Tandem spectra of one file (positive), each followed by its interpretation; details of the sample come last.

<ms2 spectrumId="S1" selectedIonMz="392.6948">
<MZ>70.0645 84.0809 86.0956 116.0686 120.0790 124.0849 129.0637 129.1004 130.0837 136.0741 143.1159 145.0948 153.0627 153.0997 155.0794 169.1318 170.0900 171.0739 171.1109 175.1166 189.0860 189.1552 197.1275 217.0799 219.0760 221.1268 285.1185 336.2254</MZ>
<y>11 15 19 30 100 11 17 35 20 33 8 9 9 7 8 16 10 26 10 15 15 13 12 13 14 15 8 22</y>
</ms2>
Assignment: By mass alone: 86.0956 C5H12N+, 84.0809 C5H10N+, 70.0645 C4H8N+. Possible markers: 86.0956 (leucine or isoleucine immonium), 84.0809 (lysine or pipecolate immonium). It comes off at 187 s.

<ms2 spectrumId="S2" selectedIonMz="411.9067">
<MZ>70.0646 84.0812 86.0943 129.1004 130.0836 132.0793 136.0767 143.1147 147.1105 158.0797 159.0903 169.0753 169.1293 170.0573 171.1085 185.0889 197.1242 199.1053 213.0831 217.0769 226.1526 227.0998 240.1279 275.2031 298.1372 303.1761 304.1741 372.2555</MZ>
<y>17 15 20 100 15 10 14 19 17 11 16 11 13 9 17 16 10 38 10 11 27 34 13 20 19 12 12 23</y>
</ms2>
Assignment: By mass alone: 84.0812 C5H10N+, 70.0646 C4H8N+. Possible markers: 84.0812 (lysine or pipecolate immonium), 70.0646 (proline immonium). It comes off at 189 s.

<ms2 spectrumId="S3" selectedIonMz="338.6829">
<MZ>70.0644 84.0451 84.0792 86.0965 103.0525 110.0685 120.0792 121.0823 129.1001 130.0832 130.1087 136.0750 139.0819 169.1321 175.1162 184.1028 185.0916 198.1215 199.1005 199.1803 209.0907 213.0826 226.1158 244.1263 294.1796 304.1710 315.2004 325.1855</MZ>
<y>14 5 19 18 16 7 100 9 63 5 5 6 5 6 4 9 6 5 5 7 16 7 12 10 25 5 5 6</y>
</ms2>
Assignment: By mass alone: 86.0965 C5H12N+, 70.0644 C4H8N+. Possible markers: 86.0965 (leucine or isoleucine immonium). It comes off at 190 s.

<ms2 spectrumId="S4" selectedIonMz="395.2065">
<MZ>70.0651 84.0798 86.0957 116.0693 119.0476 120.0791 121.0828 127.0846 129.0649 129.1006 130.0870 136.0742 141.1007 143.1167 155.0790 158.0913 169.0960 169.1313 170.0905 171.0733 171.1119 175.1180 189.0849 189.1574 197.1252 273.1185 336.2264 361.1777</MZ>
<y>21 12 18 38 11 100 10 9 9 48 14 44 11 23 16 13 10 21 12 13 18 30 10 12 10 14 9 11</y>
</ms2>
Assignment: By mass alone: 158.0913 C6H12N3O2+, 129.0649 C5H9N2O2+, 86.0957 C5H12N+, 84.0798 C5H10N+, 70.0651 C4H8N+. Possible markers: 86.0957 (leucine or isoleucine immonium), 70.0651 (proline immonium). It comes off at 188 s.

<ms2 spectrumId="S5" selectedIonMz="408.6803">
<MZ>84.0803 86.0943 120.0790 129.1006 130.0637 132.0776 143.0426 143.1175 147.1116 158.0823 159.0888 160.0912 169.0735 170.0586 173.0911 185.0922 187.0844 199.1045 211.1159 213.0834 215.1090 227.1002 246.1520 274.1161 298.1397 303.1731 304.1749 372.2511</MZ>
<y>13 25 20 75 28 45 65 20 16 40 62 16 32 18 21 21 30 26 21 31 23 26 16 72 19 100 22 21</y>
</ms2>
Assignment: By mass alone: 173.0911 C7H13N2O3+, 84.0803 C5H10N+. It comes off at 189 s.

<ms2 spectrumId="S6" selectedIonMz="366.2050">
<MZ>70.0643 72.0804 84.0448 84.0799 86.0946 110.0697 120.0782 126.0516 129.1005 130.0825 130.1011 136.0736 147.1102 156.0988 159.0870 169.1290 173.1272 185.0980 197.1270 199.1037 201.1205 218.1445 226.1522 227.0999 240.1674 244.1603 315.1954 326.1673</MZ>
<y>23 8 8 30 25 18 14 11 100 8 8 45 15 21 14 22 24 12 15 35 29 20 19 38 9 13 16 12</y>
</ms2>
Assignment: By mass alone: 84.0799 C5H10N+, 84.0448 C4H6NO+, 72.0804 C4H10N+, 70.0643 C4H8N+. Possible markers: 84.0799 (lysine or pipecolate immonium), 70.0643 (proline immonium). It comes off at 191 s.

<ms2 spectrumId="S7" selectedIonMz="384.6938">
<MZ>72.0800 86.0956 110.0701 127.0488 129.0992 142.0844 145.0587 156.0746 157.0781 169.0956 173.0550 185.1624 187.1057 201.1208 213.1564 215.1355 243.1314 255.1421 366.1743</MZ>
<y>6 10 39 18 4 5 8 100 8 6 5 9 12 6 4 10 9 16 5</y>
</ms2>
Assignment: By mass alone: 173.0550 C6H9N2O4+, 86.0956 C5H12N+, 72.0800 C4H10N+. It comes off at 187 s.

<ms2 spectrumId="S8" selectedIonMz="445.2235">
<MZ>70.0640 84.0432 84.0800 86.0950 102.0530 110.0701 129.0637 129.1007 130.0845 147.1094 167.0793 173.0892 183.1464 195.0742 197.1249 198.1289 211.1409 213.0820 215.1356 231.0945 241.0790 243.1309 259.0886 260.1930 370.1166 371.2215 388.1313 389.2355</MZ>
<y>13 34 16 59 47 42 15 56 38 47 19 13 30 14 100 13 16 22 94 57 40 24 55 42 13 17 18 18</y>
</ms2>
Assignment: Neutral losses: C2H2O3 to 371.2215. By mass alone: 84.0800 C5H10N+. Possible markers: 84.0800 (lysine or pipecolate immonium). It comes off at 190 s.

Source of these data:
Source given for the study: food metagenome
Instrument: maXis
Method: C18 RP-UHPLC, positive ESI, maXis Impact
Material: ground meat
Strain: conventional ground beef
Extract: ethanol-water (19:1)
Data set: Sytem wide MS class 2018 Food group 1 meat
